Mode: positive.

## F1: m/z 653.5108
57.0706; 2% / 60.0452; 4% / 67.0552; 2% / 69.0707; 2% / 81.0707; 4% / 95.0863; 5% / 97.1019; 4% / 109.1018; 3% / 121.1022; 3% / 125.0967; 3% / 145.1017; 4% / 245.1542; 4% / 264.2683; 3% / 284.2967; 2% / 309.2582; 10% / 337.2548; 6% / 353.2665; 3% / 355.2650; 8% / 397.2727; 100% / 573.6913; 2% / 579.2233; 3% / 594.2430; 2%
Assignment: Tentative composition C40H70NaO5+. Confidence 0.68. Elutes at 833 s.
Assigned peaks: 397.2727 C24H38NaO3+ | 355.2650 C24H35O2+ | 337.2548 C24H33O+ | 309.2582 C23H33+ | 245.1542 C16H21O2+ | 145.1017 C11H13+ | 95.0863 C7H11+

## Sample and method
Source given for the study: cereal vinegar sediment (food)
Instrument: Q Exactive HF-X
Preparation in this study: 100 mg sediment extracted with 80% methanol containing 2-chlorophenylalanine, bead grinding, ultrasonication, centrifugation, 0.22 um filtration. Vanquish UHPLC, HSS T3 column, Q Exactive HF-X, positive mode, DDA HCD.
Sample metadata: extract: 80% methanol; material: cereal vinegar sediment; method: positive mode, HSS T3, Q Exactive HF-X
Title: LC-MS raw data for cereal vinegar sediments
Tags: cereal vinegar sediment, LC-MS
